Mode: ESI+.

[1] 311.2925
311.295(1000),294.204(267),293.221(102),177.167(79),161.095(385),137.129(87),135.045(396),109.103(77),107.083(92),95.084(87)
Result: No confident match or formula. Elutes at 104 s.

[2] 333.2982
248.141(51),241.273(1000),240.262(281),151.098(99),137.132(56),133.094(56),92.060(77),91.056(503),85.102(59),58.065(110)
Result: Ion formula probably C19H41O4+. This ion alone may not settle the call. Elutes at 109 s.

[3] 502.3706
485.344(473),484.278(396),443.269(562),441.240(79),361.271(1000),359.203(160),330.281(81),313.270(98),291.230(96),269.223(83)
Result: Ion formula probably C27H52NO7+. A better scan would help confirm this. Elutes at 86 s.

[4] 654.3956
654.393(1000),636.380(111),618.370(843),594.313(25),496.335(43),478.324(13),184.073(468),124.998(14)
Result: Ion formula probably C31H61NO11P+. This ion alone may not settle the call. Estimated probability 0.53. Elutes at 87 s.
Assigned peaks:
496.335: C24H51NO7P+
618.370: C31H57NO9P+
636.380: C31H59NO10P+
654.393: C31H61NO11P+ precursor

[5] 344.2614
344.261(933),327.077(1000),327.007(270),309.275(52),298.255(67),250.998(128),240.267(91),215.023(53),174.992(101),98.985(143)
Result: Ion formula probably C19H38NO2S+. Some main peaks are unassigned, so the spectrum may be mixed. Elutes at 107 s.

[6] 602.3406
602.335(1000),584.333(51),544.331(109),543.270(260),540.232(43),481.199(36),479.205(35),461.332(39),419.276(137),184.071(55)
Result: Mass differences fit H2O to 584.333, C3H9N to 543.270. Elutes at 84 s.

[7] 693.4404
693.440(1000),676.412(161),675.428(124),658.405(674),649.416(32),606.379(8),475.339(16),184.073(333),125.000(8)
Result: Mass differences fit H2O + NH3 to 658.405. Ranked ion formulas (unconfirmed): C39H62N2NaO7+ (score 0.52, explains 100%); C34H66N2O10P+ (score 0.34, explains 100%); C36H61N4O9+ (score 0.14, explains 97%). Top candidate: [M+Na]+ of C39H62N2O7. Assuming C39H62N2NaO7+: peaks explained: 676.412 C39H59NNaO7+, 675.428 C39H60N2NaO6+. Elutes at 105 s.

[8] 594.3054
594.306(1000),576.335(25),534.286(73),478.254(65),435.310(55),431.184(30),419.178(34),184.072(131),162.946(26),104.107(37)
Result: Mass differences fit C2H4O2 to 534.286. By mass alone: 104.107 C5H14NO+. Commonly read as 104.107 (choline), though other structures fit. Elutes at 92 s.

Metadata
Species: Mus musculus
Sample metadata: enos background: +/+; genotype: db/m; health: control; material: kidney
Data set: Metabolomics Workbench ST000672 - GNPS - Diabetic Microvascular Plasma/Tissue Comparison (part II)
